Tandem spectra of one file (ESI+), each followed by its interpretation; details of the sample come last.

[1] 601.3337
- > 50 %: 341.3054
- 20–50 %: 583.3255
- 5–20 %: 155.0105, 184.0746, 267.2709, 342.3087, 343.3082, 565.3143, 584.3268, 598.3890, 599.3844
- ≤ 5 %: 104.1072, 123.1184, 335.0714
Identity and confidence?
Mass differences fit H2O to 583.3255. Likely the lipid LPI 18:0 (C27H53O12P, [M+H]+). This scan alone may not settle the call. Estimated probability 0.73. Retention 481 s.

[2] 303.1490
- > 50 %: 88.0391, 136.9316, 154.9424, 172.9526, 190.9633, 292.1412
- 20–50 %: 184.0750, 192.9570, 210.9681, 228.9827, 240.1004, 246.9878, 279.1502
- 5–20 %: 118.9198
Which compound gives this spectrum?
By mass alone: 88.0391 C3H6NO2+. No formula scored well. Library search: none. Retention 482 s.

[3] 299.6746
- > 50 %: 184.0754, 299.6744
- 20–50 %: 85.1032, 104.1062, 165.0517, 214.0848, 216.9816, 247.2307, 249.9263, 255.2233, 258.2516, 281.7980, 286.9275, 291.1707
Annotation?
No formula scored well. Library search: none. Retention 494 s.

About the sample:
Organism or sample type: Mus musculus
Mass spectrometer: Bruker impact HD (Q-TOF)
Study design: Metabolomics of maternal and fetal tissues and biofluids in a mouse maternal immune stimulation (MIA) model at embryonic day 17.5. Dams were injected with saline or poly(I:C), and many organs were sampled to study the fetomaternal metabolome and the microbiome's role.
Preparation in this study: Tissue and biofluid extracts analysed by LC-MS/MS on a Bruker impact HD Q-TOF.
Run details: treatment: poly(I:C) (maternal immune stimulation); time: embryonic day 17.5; material: fetal intestine
Dataset: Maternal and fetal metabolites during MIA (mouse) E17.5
